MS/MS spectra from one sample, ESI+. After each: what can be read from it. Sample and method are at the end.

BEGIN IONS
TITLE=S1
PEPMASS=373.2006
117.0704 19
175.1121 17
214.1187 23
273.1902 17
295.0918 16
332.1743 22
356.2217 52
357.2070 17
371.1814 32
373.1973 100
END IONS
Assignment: Tentative composition C20H30NaO5+. This scan alone may not settle the call. Retention 197 s.

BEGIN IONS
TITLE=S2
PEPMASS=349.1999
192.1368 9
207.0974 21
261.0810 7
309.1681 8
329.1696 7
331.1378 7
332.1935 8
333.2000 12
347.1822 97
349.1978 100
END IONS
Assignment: Tentative composition C20H29O5+. This scan alone may not settle the call. Retention 198 s.

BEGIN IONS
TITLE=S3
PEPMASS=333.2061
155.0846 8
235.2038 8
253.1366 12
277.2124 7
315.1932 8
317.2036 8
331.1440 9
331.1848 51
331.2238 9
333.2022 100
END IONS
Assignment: Precursor loses H2O to 315.1932. Tentative composition C20H29O4+. This scan alone may not settle the call. Retention 204 s.

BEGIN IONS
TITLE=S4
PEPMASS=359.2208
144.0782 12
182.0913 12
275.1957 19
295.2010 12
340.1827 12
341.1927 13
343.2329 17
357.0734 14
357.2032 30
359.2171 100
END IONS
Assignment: Precursor loses CH2O2 + H2O to 295.2010. Tentative composition C22H31O4+. This scan alone may not settle the call. Some main peaks are unassigned, so the spectrum may be mixed. Retention 210 s.

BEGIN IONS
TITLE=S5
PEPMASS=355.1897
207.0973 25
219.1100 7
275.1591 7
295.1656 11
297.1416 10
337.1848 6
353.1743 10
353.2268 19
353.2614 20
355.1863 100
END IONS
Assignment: Precursor loses C2H4O2 to 295.1656. Tentative composition C20H28NaO4+. This scan alone may not settle the call. Retention 228 s.

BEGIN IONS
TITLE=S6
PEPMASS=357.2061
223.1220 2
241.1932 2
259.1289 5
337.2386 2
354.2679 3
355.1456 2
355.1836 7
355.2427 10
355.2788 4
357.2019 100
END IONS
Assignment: Tentative composition C20H30NaO4+. This scan alone may not settle the call. Retention 234 s.

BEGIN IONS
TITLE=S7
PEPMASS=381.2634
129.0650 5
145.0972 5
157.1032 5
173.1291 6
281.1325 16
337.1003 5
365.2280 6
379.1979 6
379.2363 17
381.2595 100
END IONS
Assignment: Tentative composition C20H38NaO5+. Another ion of the same compound would help confirm this. Retention 241 s.

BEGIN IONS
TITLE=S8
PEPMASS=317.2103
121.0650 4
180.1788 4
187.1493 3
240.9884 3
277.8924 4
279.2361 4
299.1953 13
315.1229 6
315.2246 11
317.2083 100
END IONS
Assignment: Tentative composition C20H29O3+. This scan alone may not settle the call. Retention 275 s.

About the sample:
Source: Cyanobacteria
Instrument: maXis
Preparation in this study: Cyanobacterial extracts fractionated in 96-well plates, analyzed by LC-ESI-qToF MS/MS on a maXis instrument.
Sample: method: LC-ESI-qToF MS/MS, maXis
Data set: Cyanobacteria
